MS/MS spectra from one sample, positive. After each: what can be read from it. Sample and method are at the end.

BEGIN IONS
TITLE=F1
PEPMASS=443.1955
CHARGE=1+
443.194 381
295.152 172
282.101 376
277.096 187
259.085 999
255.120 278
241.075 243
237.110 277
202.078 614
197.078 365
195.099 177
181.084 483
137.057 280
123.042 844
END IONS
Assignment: No confident formula. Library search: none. Retention time: 6.6 min.

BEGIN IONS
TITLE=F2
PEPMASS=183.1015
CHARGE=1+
183.102 255 C10H15O3+ precursor
165.091 173 C10H13O2+ loss of H2O
159.969 122
154.990 134
141.959 160
137.096 266
131.974 134
125.060 125 C7H9O2+ loss of C3H6O
123.080 999
113.964 539
113.060 127 C6H9O2+ loss of C4H6O
109.101 103 C8H13+ loss of C2H2O3
109.065 104 C7H9O+ loss of C3H6O2
95.086 324 C7H11+ loss of C3H4O3
END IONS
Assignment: Ion C10H15O3+, likely [M+H]+ of C10H14O3; structure open. Retention time: 6.6 min.

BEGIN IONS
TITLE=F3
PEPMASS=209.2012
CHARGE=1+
209.201 189 C13H25N2+ precursor
191.143 89
173.132 35
151.112 59
149.132 116 C11H17+ loss of C2H8N2
135.080 22
133.101 26
127.112 83
121.101 49
109.101 999 C8H13+
107.085 52 C8H11+
71.049 38
69.070 58 C5H9+
67.054 45 C5H7+
END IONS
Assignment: Ion C13H25N2+, likely [M+H]+ of C13H24N2; structure open. Retention time: 6.3 min.
Structure candidates for C13H24N2 [M+H]+, most likely first: C=CCCC1CCCCCC1=NN(C)C 11%; [1-(2-cyclohexylideneethyl)pyrrolidin-2-yl]methanamine, NCC1CCCN1CC=C1CCCCC1 5%; none of these 84%

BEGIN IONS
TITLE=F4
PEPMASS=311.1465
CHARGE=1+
311.147 999 C14H24NaO6+ precursor
293.259 273
237.110 201 C11H18NaO4+ loss of C3H6O2
202.078 97
181.083 221 C8H14NaO3+
123.080 175
123.042 368 C5H8NaO2+
111.080 105 C7H11O+
109.101 127 C8H13+
107.085 92 C8H11+
100.112 414
97.065 127 C6H9O+
95.086 147 C7H11+
83.086 116 C6H11+
END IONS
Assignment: Ion formula probably C14H24NaO6+. This ion alone may not settle the call. Retention time: 6.6 min.

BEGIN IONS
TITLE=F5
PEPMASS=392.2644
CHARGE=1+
202.078 672
169.086 187 C9H13O3+
150.027 205
149.023 391 C8H5O3+
123.080 423
115.075 269 C6H11O2+
113.060 704 C6H9O2+
111.080 284 C7H11O+
109.065 336 C7H9O+
101.060 503 C5H9O2+
99.044 643 C5H7O2+
97.065 999 C6H9O+
95.086 219 C7H11+
59.049 206 C3H7O+
END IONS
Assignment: Ion C19H38NO7+, likely [M+NH4]+ of C19H34O7; structure open. Retention time: 6.4 min.

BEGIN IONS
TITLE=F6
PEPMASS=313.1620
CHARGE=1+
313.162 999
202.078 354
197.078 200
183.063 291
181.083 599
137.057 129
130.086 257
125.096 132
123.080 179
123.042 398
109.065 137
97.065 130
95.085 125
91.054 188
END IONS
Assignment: Low-mass fragments fit 130.086 C6H12NO2+, 109.065 C7H9O+, 97.065 C6H9O+, 95.085 C7H11+, 91.054 C7H7+. No confident formula. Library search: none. Retention time: 6.5 min.

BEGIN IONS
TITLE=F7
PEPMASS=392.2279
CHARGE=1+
202.078 686
192.079 335 C11H12O3+•
150.027 225
149.023 517 C8H5O3+
123.080 500
115.075 305 C6H11O2+
113.060 762 C6H9O2+
111.080 296 C7H11O+
109.065 281 C7H9O+
101.060 472 C5H9O2+
99.044 711 C5H7O2+
97.065 999 C6H9O+
95.085 256 C7H11+
69.070 214 C5H9+
END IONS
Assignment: Ion C18H34NO8+, likely [M+NH4]+ of C18H30O8; structure open. Retention time: 6.5 min.

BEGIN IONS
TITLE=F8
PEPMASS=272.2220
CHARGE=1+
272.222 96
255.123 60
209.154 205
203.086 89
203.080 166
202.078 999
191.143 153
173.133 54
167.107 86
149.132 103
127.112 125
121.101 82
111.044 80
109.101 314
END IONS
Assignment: Ion formula probably C15H30NO3+. Much of the strong signal is not assigned to this ion. Retention time: 6.3 min.

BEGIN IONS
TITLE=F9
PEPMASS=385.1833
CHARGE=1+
385.184 820 C17H30NaO8+ precursor
311.147 211 C14H24NaO6+ loss of C3H6O2
255.120 324 C11H20NaO5+
253.105 131 C11H18NaO5+
237.110 341 C11H18NaO4+
202.078 340
197.078 241 C8H14NaO4+
195.099 151 C9H16NaO3+
183.063 236 C7H12NaO4+
181.083 344 C8H14NaO3+
137.057 405 C6H10NaO2+
123.080 145
123.042 999 C5H8NaO2+
97.065 172 C6H9O+
END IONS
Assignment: Ion formula probably C17H30NaO8+. Retention time: 6.2 min.

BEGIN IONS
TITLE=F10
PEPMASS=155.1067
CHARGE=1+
155.107 363 C9H15O2+ precursor
137.096 316
131.974 380
113.964 999
109.101 643 C8H13+ loss of CH2O2
109.065 202 C7H9O+ loss of C2H6O
97.065 206 C6H9O+ loss of C3H6O
95.085 764 C7H11+ loss of C2H4O2
90.948 219
81.070 135 C6H9+ loss of C3H6O2
72.937 228
71.086 135 C5H11+ loss of C4H4O2
67.054 220 C5H7+ loss of C4H8O2
43.018 198 C2H3O+
END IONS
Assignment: Ion C9H15O2+, likely [M+H]+ of C9H14O2; structure open. Retention time: 6.4 min.
Structure candidates for C9H14O2 [M+H]+, most likely first: 4-Oxo-2-nonenal, CCCCCC(=O)C=CC=O 6%; 5-pentyl-3H-furan-2-one, CCCCCC1=CCC(=O)O1 6%; 2-propan-2-ylcyclohexane-1,4-dione, CC(C)C1CC(=O)CCC1=O 3%; none of these 85%

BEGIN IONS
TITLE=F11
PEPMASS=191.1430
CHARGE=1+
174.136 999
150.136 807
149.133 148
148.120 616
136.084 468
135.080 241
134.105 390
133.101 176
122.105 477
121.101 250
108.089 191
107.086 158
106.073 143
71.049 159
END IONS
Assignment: Ion formula C13H19O+; adduct and structure open. A better scan would help confirm this. Much of the strong signal is not assigned to this ion. Retention time: 6.3 min.

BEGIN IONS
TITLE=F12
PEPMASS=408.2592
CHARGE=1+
202.078 999
131.070 207 C6H11O3+
123.080 459
115.075 335 C6H11O2+
113.060 446 C6H9O2+
111.080 224 C7H11O+
109.065 276 C7H9O+
101.060 500 C5H9O2+
99.044 814 C5H7O2+
97.065 997 C6H9O+
95.086 266 C7H11+
59.049 293 C3H7O+
57.034 192 C3H5O+
55.054 219 C4H7+
END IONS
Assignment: Ion C19H38NO8+, likely [M+NH4]+ of C19H34O8; structure open. Retention time: 6.4 min.

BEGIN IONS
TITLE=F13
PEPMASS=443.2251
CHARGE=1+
443.225 976 C20H36NaO9+ precursor
369.189 166 C17H30NaO7+ loss of C3H6O2
311.147 195 C14H24NaO6+
295.152 257 C14H24NaO5+
255.120 280 C11H20NaO5+
237.110 299 C11H18NaO4+
209.078 179 C9H14NaO4+
202.078 553
197.078 355 C8H14NaO4+
195.099 227 C9H16NaO3+
181.083 453 C8H14NaO3+
137.057 370 C6H10NaO2+
123.042 999 C5H8NaO2+
59.049 172 C3H7O+
END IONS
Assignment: Ion C20H36NaO9+, likely [M+Na]+ of C20H36O9; structure open. Retention time: 6.5 min.

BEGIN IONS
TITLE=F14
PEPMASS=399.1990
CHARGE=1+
399.199 999 C18H32NaO8+ precursor
283.115 204 C12H20NaO6+
267.120 297 C12H20NaO5+
255.120 321 C11H20NaO5+
209.078 381 C9H14NaO4+
207.099 199 C10H16NaO3+
202.078 183
197.078 206 C8H14NaO4+
193.083 420 C9H14NaO3+
181.083 216 C8H14NaO3+
137.057 219 C6H10NaO2+
123.080 175
123.042 723 C5H8NaO2+
97.065 176 C6H9O+
END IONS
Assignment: Ion C18H32NaO8+, likely [M+Na]+ of C18H32O8; structure open. Retention time: 6.6 min.

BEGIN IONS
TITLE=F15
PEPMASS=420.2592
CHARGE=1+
202.078 274
169.086 107 C9H13O3+
125.060 110 C7H9O2+
123.080 207
123.042 128
115.075 119 C6H11O2+
113.060 214 C6H9O2+
111.080 140 C7H11O+
109.065 129 C7H9O+
108.081 999
101.060 174 C5H9O2+
99.044 196 C5H7O2+
97.065 357 C6H9O+
95.085 134 C7H11+
END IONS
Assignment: Ion formula probably C20H38NO8+. Retention time: 6.4 min.

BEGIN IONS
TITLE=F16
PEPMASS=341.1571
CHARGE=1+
341.157 999 C15H26NaO7+ precursor
209.078 486 C9H14NaO4+
202.078 373
193.083 264 C9H14NaO3+
183.063 219 C7H12NaO4+
181.083 182 C8H14NaO3+
137.057 140 C6H10NaO2+
123.080 235
123.042 296 C5H8NaO2+
113.060 176 C6H9O2+
109.101 128 C8H13+
99.044 141 C5H7O2+
97.065 197 C6H9O+
95.085 161 C7H11+
END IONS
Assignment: Ion C15H26NaO7+, likely [M+Na]+ of C15H26O7; structure open. Retention time: 6.4 min.

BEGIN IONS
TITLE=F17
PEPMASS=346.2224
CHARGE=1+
202.078 999
173.117 525 C9H17O3+
169.086 394 C9H13O3+
123.080 749
123.042 392
121.101 396
113.060 452 C6H9O2+
111.080 443 C7H11O+
109.101 441 C8H13+
109.065 399 C7H9O+
101.060 428 C5H9O2+
99.044 666 C5H7O2+
97.065 824 C6H9O+
95.086 412 C7H11+
END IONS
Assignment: Ion formula C17H32NO6+; adduct and structure open. A better scan would help confirm this. Retention time: 6.4 min.

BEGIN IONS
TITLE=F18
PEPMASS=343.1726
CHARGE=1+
343.173 999 C15H28NaO7+ precursor
255.120 828 C11H20NaO5+ loss of C4H8O2
211.094 215 C9H16NaO4+
202.078 547
197.078 213 C8H14NaO4+
183.063 314 C7H12NaO4+
181.083 188 C8H14NaO3+
137.057 283 C6H10NaO2+
123.080 163
123.042 705 C5H8NaO2+
109.101 122 C8H13+
109.065 111 C7H9O+
97.065 165 C6H9O+
95.085 115 C7H11+
END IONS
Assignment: Ion formula probably C15H28NaO7+. Retention time: 6.3 min.

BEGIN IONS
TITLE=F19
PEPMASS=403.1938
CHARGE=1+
403.194 930 C17H32NaO9+ precursor
329.157 409 C14H26NaO7+ loss of C3H6O2
271.115 248 C11H20NaO6+
255.120 847 C11H20NaO5+
211.094 232 C9H16NaO4+
202.078 637
197.078 692 C8H14NaO4+
195.099 195 C9H16NaO3+
183.063 354 C7H12NaO4+
181.083 246 C8H14NaO3+
137.057 501 C6H10NaO2+
136.062 166
123.042 999 C5H8NaO2+
109.101 158 C8H13+
END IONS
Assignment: Ion formula probably C17H32NaO9+. Retention time: 6.4 min.

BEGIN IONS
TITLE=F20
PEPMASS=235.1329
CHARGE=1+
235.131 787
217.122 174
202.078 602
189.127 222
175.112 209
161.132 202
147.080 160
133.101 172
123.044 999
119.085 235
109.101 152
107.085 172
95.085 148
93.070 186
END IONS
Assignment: Losses from the precursor: H2O to 217.122, CH2O2 to 189.127, C2H4O2 to 175.112, C2H2O3 to 161.132. Low-mass fragments fit 161.132 C12H17+, 133.101 C10H13+, 123.044 C7H7O2+, 119.085 C9H11+, 109.101 C8H13+, 107.085 C8H11+, 95.085 C7H11+, 93.070 C7H9+. No confident formula. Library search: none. Retention time: 6.4 min.

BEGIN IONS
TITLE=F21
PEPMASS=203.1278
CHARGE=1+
203.128 419 C10H19O4+ precursor
161.096 53
157.122 84 C9H17O2+ loss of CH2O2
153.091 151 C9H13O2+ loss of CH6O2
135.080 182 C9H11O+ loss of CH8O3
125.096 999
107.085 192 C8H11+ loss of C2H8O4
97.101 682 C7H13+
93.070 67 C7H9+
83.086 254 C6H11+
79.054 43 C6H7+
69.034 57 C4H5O+
67.054 49 C5H7+
55.054 143 C4H7+
END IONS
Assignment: [M+H]+ of C10H18O4; best candidate, uncertain: COC(=O)CCCCCCCC(=O)O. Retention time: 6.6 min.
Structure candidates for C10H18O4 [M+H]+, most likely first: COC(=O)CCCCCCCC(=O)O 66%; Sebacic acid, O=C(O)CCCCCCCCC(=O)O 9%; none of these 25%

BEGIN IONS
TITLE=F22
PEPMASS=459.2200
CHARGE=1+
459.220 512 C20H36NaO10+ precursor
441.239 170
317.150 168
311.147 127 C14H24NaO6+
255.120 267 C11H20NaO5+
237.110 220 C11H18NaO4+
211.094 166 C9H16NaO4+
202.078 167
197.078 496 C8H14NaO4+
195.099 114 C9H16NaO3+
183.063 169 C7H12NaO4+
181.083 282 C8H14NaO3+
137.057 370 C6H10NaO2+
123.042 999 C5H8NaO2+
END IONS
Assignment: Ion C20H36NaO10+, likely [M+Na]+ of C20H36O10; structure open. Retention time: 6.6 min.

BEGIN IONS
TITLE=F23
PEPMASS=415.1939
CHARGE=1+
415.194 999 C18H32NaO9+ precursor
283.115 175 C12H20NaO6+
267.120 313 C12H20NaO5+
255.120 504 C11H20NaO5+
223.094 195 C10H16NaO4+
209.078 599 C9H14NaO4+
207.099 235 C10H16NaO3+
202.078 806
197.078 368 C8H14NaO4+
193.083 381 C9H14NaO3+
137.057 333 C6H10NaO2+
123.042 989 C5H8NaO2+
113.060 184 C6H9O2+
97.065 249 C6H9O+
END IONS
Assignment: Ion C18H32NaO9+, likely [M+Na]+ of C18H32O9; structure open. Retention time: 6.6 min.

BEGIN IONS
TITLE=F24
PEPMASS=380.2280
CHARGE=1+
202.078 999
131.070 239 C6H11O3+
123.080 269
115.075 210 C6H11O2+
113.060 418 C6H9O2+
111.080 268 C7H11O+
101.060 377 C5H9O2+
99.044 715 C5H7O2+
97.065 718 C6H9O+
95.085 240 C7H11+
71.049 207 C4H7O+
69.070 275 C5H9+
59.049 287 C3H7O+
57.033 155 C3H5O+
END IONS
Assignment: Ion C17H34NO8+, likely [M+NH4]+ of C17H30O8; structure open. Retention time: 6.5 min.

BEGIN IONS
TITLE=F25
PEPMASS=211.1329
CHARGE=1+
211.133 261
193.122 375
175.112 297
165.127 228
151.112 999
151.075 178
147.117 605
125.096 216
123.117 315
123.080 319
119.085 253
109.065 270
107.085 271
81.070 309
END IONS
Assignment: Losses from the precursor: H2O to 193.122, 2 H2O to 175.112, C2H4O2 to 151.112, CH2O2 + H2O to 147.117. Low-mass fragments fit 165.127 C11H17O+, 151.112 C10H15O+, 151.075 C9H11O2+, 147.117 C11H15+, 119.085 C9H11+, 109.065 C7H9O+, 107.085 C8H11+, 81.070 C6H9+. No confident formula. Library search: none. Retention time: 6.5 min.

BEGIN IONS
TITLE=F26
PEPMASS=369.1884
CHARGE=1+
369.189 999 C17H30NaO7+ precursor
295.152 178 C14H24NaO5+ loss of C3H6O2
283.115 147 C12H20NaO6+ loss of C5H10O
237.110 257 C11H18NaO4+
221.115 123 C11H18NaO3+
209.078 633 C9H14NaO4+
202.078 357
197.078 136 C8H14NaO4+
183.063 182 C7H12NaO4+
181.083 242 C8H14NaO3+
137.057 133 C6H10NaO2+
123.080 192
123.042 697 C5H8NaO2+
97.065 125 C6H9O+
END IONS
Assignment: Ion formula probably C17H30NaO7+. Retention time: 6.5 min.

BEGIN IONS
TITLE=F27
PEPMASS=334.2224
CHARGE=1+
202.078 999
123.080 325
115.075 419 C6H11O2+
113.060 753 C6H9O2+
111.080 392 C7H11O+
109.101 210 C8H13+
109.065 315 C7H9O+
101.060 510 C5H9O2+
99.080 331 C6H11O+
99.044 604 C5H7O2+
97.065 948 C6H9O+
95.086 284 C7H11+
69.070 206 C5H9+
59.049 220 C3H7O+
END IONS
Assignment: Ion C16H32NO6+, likely [M+NH4]+ of C16H28O6; structure open. Retention time: 6.4 min.

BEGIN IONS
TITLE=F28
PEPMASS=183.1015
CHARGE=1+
183.102 270 C10H15O3+ precursor
165.091 209 C10H13O2+ loss of H2O
159.969 136
154.990 141
141.959 172
137.096 263
131.974 138
125.060 153 C7H9O2+ loss of C3H6O
123.080 999
119.085 101 C9H11+ loss of CH2O2 + H2O
113.964 556
113.060 108 C6H9O2+ loss of C4H6O
97.969 103
95.085 372 C7H11+ loss of C3H4O3
END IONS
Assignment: Ion C10H15O3+, likely [M+H]+ of C10H14O3; structure open. Retention time: 6.3 min.

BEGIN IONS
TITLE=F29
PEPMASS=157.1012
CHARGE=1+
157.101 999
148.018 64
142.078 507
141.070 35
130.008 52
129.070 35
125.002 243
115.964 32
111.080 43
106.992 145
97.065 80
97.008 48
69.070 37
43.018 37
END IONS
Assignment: Ion formula C12H13+; adduct and structure open. A better scan would help confirm this. Retention time: 6.3 min.

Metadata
Source given for the study: environmental samples
Preparation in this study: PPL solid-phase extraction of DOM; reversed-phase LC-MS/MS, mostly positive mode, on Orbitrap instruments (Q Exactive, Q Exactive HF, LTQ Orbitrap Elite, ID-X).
This injection: method: laboratory 19; material: algae extract; extract: PPL solid-phase extraction
Study: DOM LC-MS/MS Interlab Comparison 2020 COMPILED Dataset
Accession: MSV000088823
